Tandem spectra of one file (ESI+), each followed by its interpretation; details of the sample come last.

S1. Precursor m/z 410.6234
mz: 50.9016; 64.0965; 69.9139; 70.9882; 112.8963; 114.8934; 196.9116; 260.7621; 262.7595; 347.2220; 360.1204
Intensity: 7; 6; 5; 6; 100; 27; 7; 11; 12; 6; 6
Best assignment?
Reads as inorganic or metal-containing ion. This scan alone may not settle the call. (p = 0.78). It comes off at 31 s. Collision energy 35.

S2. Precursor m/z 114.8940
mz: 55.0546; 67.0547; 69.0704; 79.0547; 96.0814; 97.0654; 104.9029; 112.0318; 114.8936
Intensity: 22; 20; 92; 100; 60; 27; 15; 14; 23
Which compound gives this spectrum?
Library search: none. No confident formula. It comes off at 31 s. Collision energy 35.

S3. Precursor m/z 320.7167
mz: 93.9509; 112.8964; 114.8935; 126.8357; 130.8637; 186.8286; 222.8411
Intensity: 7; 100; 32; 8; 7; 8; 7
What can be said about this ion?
Reads as inorganic or metal-containing ion. This scan alone may not settle the call. (p = 0.78). It comes off at 31 s. Collision energy 35.

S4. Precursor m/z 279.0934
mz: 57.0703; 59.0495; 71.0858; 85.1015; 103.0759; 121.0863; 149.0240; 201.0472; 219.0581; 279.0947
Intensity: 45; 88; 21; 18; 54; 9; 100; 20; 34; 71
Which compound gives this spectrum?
Ion formula probably C18H16OP+. The spectrum may be mixed. It comes off at 32 s. Collision energy 35.

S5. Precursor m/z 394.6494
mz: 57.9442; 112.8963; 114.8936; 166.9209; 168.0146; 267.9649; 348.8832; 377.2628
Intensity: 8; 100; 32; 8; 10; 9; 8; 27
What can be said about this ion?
Reads as inorganic or metal-containing ion. This scan alone may not settle the call. (p = 0.78). It comes off at 32 s. Collision energy 35.

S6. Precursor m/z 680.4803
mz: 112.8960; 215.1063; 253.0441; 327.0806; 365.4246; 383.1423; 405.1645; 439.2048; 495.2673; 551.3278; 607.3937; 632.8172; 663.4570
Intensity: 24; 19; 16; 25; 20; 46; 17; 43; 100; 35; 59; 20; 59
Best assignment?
Likely formula C42H63O4P ([M+NH4]+, ion C42H67NO4P+). (p = 0.83). It comes off at 32 s. Collision energy 35.
Assigned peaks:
m/z 663.4570 C42H64O4P+ (loss of NH3)
m/z 607.3937 C38H56O4P+ (loss of C4H11N)
m/z 495.2673 C30H40O4P+
m/z 439.2048 C26H32O4P+
m/z 383.1423 C22H24O4P+
Ranked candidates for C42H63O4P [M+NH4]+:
Tris(2,4-di-tert-butylphenyl)phosphate, CC(C)(C)c1ccc(OP(=O)(Oc2ccc(C(C)(C)C)cc2C(C)(C)C)Oc2ccc(C(C)(C)C)cc2C(C)(C)C)c(C(C)(C)C)c1: 30%
not listed: 70%

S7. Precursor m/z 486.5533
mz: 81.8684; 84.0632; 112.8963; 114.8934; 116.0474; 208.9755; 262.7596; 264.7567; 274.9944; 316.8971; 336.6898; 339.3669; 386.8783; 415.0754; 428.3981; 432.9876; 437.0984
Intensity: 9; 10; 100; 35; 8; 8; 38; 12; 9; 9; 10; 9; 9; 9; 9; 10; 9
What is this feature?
Reads as inorganic or metal-containing ion. (p = 0.80). It comes off at 32 s. Collision energy 35.

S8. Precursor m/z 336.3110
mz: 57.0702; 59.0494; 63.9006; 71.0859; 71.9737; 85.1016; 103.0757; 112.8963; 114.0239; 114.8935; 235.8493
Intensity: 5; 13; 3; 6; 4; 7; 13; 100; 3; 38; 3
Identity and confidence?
Ion formula probably C18H42NO4+. Much of the strong signal is not assigned to this ion. The spectrum may be mixed. It comes off at 32 s. Collision energy 35.

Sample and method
Species: Vibrio cholerae
Instrument: Thermo Fusion Orbitrap
Method: hilic pos
Material: bacterial cells
Strain: N16961 background
Run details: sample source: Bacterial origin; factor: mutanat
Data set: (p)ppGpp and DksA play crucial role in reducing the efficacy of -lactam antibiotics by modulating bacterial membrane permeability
